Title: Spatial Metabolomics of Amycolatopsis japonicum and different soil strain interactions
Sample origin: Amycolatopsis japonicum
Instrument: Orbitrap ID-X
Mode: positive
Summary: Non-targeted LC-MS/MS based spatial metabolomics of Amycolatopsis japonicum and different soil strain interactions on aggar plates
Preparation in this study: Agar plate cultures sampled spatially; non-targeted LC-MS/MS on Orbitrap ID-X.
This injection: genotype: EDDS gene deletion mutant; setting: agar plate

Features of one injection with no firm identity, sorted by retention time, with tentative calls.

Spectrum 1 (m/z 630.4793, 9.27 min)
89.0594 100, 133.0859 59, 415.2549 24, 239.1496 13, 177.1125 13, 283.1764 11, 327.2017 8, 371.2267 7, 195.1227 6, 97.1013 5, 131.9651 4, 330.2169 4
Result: Likely formula C31H64O11 ([M+NH4]+, ion C31H68NO11+). (p = 0.82).
Assigned peaks: 415.2549 = C18H39O10+; 371.2267 = C16H35O9+; 327.2017 = C14H31O8+; 283.1764 = C15H25NO4+•; 239.1496 = C10H23O6+; 195.1227 = C8H19O5+; 177.1125 = C8H17O4+; 133.0859 = C6H13O3+; 97.1013 = C7H13+; 89.0594 = C4H9O2+
Structure candidates for C31H64O11 [M+NH4]+, most likely first: CCCCCCCCCCCOCCOCCOCCOCCOCCOCCOCCOCCOCCOCCO 0.35; CCCCCC(CCCCC)OCCOCCOCCOCCOCCOCCOCCOCCOCCOCCO 0.07; not listed 0.58

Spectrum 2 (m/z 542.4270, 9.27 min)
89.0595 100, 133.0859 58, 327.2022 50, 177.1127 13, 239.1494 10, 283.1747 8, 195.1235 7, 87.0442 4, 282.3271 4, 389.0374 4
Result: Likely formula C27H56O9 ([M+NH4]+, ion C27H60NO9+). (p = 0.83).
Assigned peaks: 327.2022 = C14H31O8+; 283.1747 = C12H27O7+; 239.1494 = C10H23O6+; 195.1235 = C8H19O5+; 177.1127 = C8H17O4+; 133.0859 = C6H13O3+; 89.0595 = C4H9O2+; 87.0442 = C4H7O2+
Structure candidates for C27H56O9 [M+NH4]+, most likely first: CCCCCCCCCCCOCCOCCOCCOCCOCCOCCOCCOCCO 0.14; not listed 0.86

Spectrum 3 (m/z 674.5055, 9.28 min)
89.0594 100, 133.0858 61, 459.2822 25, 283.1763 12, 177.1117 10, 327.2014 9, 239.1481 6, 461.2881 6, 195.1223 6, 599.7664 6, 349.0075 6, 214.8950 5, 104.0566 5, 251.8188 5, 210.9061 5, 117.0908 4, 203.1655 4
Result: Tentative composition C33H72NO12+. (p = 0.62).
Assigned peaks: 327.2014 = C14H31O8+; 239.1481 = C10H23O6+; 195.1223 = C8H19O5+; 177.1117 = C8H17O4+; 133.0858 = C6H13O3+; 117.0908 = C6H13O2+; 89.0594 = C4H9O2+
Structure candidates for C33H68O12 [M+NH4]+, most likely first: CCCCCCCCCCCOCCOCCOCCOCCOCCOCCOCCOCCOCCOCCOCCO 0.24; not listed 0.76

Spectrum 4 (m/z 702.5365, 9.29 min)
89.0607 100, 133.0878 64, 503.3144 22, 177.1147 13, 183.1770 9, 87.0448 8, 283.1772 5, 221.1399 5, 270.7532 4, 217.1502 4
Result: Tentative composition C35H76NO12+.

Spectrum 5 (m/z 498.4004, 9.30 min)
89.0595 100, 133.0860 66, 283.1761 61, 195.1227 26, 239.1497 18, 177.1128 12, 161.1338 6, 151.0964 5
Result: Tentative composition C25H56NO8+. (p = 0.67).
Assigned peaks: 195.1227 = C8H19O5+; 177.1128 = C8H17O4+; 151.0964 = C6H15O4+; 133.0860 = C6H13O3+; 89.0595 = C4H9O2+
Structure candidates for C25H52O8 [M+NH4]+, most likely first: OCCCCCCCCCCCCCOCCOCCOCCOCCOCCOCCO (in silico) 0.09; CCCCCCCCCCCC(O)COCCOCCOCCOCCOCCOCCO (in silico) 0.03; not listed 0.88

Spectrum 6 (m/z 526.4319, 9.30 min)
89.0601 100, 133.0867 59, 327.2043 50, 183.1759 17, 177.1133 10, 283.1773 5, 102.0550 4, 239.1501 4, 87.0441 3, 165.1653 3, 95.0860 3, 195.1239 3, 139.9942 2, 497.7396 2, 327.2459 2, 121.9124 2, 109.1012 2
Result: Likely formula C27H56O8 ([M+NH4]+, ion C27H60NO8+). Likely class: Organooxygen compounds. A better scan would help confirm this. (p = 0.86).
Structure candidates for C27H56O8 [M+NH4]+, most likely first: CCCCCCCCCCCCCOCCOCCOCCOCCOCCOCCOCCO 0.16; CCCCCCCCCCCC(C)OCCOCCOCCOCCOCCOCCOCCO (in silico) 0.05; not listed 0.79

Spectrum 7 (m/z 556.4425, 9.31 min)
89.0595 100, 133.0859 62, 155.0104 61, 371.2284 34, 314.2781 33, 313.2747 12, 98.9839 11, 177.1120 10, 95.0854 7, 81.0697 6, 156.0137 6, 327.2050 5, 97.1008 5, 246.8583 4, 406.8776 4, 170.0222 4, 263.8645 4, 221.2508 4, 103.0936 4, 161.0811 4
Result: Tentatively Octaethylene glycol monododecyl ether, CCCCCCCCCCCCOCCOCCOCCOCCOCCOCCOCCOCCO or a related isomer (C28H58O9, [M+NH4]+). Likely class: Organooxygen compounds. (p = 0.59).
Assigned peaks: 371.2284 = C16H35O9+; 177.1120 = C8H17O4+; 133.0859 = C6H13O3+; 97.1008 = C7H13+; 95.0854 = C7H11+; 89.0595 = C4H9O2+; 81.0697 = C6H9+
Structure candidates for C28H58O9 [M+NH4]+, most likely first: Octaethylene glycol monododecyl ether, CCCCCCCCCCCCOCCOCCOCCOCCOCCOCCOCCOCCO 0.59; CCCCCCOCCOCCOCCOCCOCCOCCOCCOCCOCCCCCC 0.04; not listed 0.37

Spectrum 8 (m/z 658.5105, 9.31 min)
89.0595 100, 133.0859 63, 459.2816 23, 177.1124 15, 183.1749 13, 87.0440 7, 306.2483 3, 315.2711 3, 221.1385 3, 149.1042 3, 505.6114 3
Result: Likely formula C33H68O11 ([M+NH4]+, ion C33H72NO11+). Likely class: Organooxygen compounds. (p = 0.78).
Assigned peaks: 183.1749 = C12H23O+; 177.1124 = C8H17O4+; 133.0859 = C6H13O3+; 89.0595 = C4H9O2+; 87.0440 = C4H7O2+
Structure candidates for C33H68O11 [M+NH4]+, most likely first: C13-Alcohol-10-ethoxylate, CCCCCCCCCCCCCOCCOCCOCCOCCOCCOCCOCCOCCOCCOCCO 0.23; CCCCCCCCCCCC(C)OCCOCCOCCOCCOCCOCCOCCOCCOCCOCCO 0.20; CC(C)CCCCCCCCCCOCCOCCOCCOCCOCCOCCOCCOCCOCCOCCO 0.05; not listed 0.52

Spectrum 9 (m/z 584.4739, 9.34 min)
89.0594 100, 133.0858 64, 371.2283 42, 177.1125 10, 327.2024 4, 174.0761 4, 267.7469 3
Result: Tentatively CCCCCCCCCCCCCCOCCOCCOCCOCCOCCOCCOCCOCCO or a related isomer (C30H62O9, [M+NH4]+). Likely class: Organooxygen compounds. (p = 0.60).
Assigned peaks: 371.2283 = C16H35O9+; 177.1125 = C8H17O4+; 133.0858 = C6H13O3+; 89.0594 = C4H9O2+
Structure candidates for C30H62O9 [M+NH4]+, most likely first: CCCCCCCCCCCCCCOCCOCCOCCOCCOCCOCCOCCOCCO 0.60; not listed 0.40

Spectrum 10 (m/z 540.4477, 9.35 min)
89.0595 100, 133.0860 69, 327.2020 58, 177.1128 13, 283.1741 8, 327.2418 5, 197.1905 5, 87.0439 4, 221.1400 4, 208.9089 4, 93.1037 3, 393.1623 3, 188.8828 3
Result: Tentatively CCCCCCCCCCCCCCOCCOCCOCCOCCOCCOCCOCCO or a related isomer (C28H58O8, [M+NH4]+). Likely class: Organooxygen compounds. (p = 0.60).
Assigned peaks: 327.2020 = C14H31O8+; 283.1741 = C12H27O7+; 197.1905 = C13H25O+; 87.0439 = C4H7O2+
Structure candidates for C28H58O8 [M+NH4]+, most likely first: CCCCCCCCCCCCCCOCCOCCOCCOCCOCCOCCOCCO 0.60; not listed 0.40

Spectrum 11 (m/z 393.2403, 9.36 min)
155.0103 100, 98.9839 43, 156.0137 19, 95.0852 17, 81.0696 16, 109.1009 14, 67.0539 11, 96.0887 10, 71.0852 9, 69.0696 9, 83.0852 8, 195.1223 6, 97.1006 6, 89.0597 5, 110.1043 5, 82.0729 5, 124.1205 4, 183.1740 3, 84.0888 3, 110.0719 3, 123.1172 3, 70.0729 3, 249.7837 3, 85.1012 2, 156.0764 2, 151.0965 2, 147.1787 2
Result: Composition C19H38O6P+; not identified further. Likely class: Glycerophospholipids. (p = 0.99).
Assigned peaks: 155.0103 = C3H8O5P+; 109.1009 = C8H13+; 98.9839 = H4O4P+; 97.1006 = C7H13+; 95.0852 = C7H11+; 89.0597 = C4H9O2+; 83.0852 = C6H11+; 81.0696 = C6H9+; 71.0852 = C5H11+; 69.0696 = C5H9+; 67.0539 = C5H7+

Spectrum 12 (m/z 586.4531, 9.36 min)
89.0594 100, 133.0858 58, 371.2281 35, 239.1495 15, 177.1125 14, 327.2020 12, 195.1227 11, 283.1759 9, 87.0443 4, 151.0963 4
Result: Likely formula C29H60O10 ([M+NH4]+, ion C29H64NO10+). (p = 0.84).
Assigned peaks: 371.2281 = C16H35O9+; 327.2020 = C14H31O8+; 283.1759 = C12H27O7+; 239.1495 = C10H23O6+; 195.1227 = C8H19O5+; 177.1125 = C8H17O4+; 133.0858 = C6H13O3+; 89.0594 = C4H9O2+; 87.0443 = C4H7O2+

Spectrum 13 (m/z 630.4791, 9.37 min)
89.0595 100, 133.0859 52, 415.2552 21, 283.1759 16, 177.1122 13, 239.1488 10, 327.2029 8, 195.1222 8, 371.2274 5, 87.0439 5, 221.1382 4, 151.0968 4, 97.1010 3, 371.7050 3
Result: Likely formula C31H64O11 ([M+NH4]+, ion C31H68NO11+). (p = 0.82).
Assigned peaks: 371.2274 = C16H35O9+; 283.1759 = C12H27O7+; 239.1488 = C10H23O6+; 195.1222 = C8H19O5+; 177.1122 = C8H17O4+; 133.0859 = C6H13O3+; 89.0595 = C4H9O2+; 87.0439 = C4H7O2+
Structure candidates for C31H64O11 [M+NH4]+, most likely first: CCCCCCCCCCCOCCOCCOCCOCCOCCOCCOCCOCCOCCOCCO 0.35; CCCCCC(CCCCC)OCCOCCOCCOCCOCCOCCOCCOCCOCCOCCO 0.07; not listed 0.58

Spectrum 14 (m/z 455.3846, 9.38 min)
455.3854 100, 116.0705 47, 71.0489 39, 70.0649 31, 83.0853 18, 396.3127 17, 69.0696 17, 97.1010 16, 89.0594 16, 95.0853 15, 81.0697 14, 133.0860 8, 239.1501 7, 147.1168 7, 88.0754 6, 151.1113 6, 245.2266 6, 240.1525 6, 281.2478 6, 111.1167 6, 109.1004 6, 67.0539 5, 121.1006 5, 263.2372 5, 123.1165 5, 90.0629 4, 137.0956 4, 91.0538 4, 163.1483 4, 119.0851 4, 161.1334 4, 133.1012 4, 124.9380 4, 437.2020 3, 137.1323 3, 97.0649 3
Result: Tentative composition C26H51N2O4+. This ion alone may not settle the call. (p = 0.78).
Assigned peaks: 455.3854 = C26H51N2O4+ (precursor); 281.2478 = C18H33O2+; 263.2372 = C18H31O+; 245.2266 = C18H29+; 163.1483 = C12H19+; 151.1113 = C10H15O+; 147.1168 = C11H15+; 137.1323 = C10H17+; 137.0956 = C9H13O+; 133.1012 = C10H13+; 123.1165 = C9H15+; 121.1006 = C9H13+; 119.0851 = C9H11+; 116.0705 = C5H10NO2+; 111.1167 = C8H15+; 109.1004 = C8H13+; 97.1010 = C7H13+; 97.0649 = C6H9O+; 95.0853 = C7H11+; 91.0538 = C7H7+; 88.0754 = C4H10NO+; 83.0853 = C6H11+; 81.0697 = C6H9+; 71.0489 = C4H7O+; 70.0649 = C4H8N+; 69.0696 = C5H9+; 67.0539 = C5H7+

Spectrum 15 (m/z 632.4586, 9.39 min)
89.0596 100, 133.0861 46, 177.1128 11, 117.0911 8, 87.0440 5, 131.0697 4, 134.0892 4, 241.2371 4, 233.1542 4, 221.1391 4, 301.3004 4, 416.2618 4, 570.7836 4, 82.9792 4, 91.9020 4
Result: Tentatively CCCCCCCCOCCOCCOCCOCCOCCOCCOCCOCCOCCOCCOCCO (C30H62O12, [M+NH4]+). Likely class: Organooxygen compounds. (p = 0.59).
Assigned peaks: 233.1542 = C15H21O2+; 177.1128 = C8H17O4+; 133.0861 = C6H13O3+; 131.0697 = C6H11O3+; 117.0911 = C6H13O2+; 89.0596 = C4H9O2+; 87.0440 = C4H7O2+
Structure candidates for C30H62O12 [M+NH4]+, most likely first: CCCCCCCCOCCOCCOCCOCCOCCOCCOCCOCCOCCOCCOCCO 0.59; not listed 0.41

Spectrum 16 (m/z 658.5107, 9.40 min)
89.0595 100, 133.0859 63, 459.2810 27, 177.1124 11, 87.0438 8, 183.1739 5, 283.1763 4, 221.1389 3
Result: Likely formula C33H68O11 ([M+NH4]+, ion C33H72NO11+). Likely class: Organooxygen compounds. (p = 0.78).
Assigned peaks: 459.2810 = C20H43O11+; 183.1739 = C12H23O+; 177.1124 = C8H17O4+; 133.0859 = C6H13O3+; 89.0595 = C4H9O2+; 87.0438 = C4H7O2+
Structure candidates for C33H68O11 [M+NH4]+, most likely first: C13-Alcohol-10-ethoxylate, CCCCCCCCCCCCCOCCOCCOCCOCCOCCOCCOCCOCCOCCOCCO 0.23; CCCCCCCCCCCC(C)OCCOCCOCCOCCOCCOCCOCCOCCOCCOCCO 0.20; CC(C)CCCCCCCCCCOCCOCCOCCOCCOCCOCCOCCOCCOCCOCCO 0.05; not listed 0.52
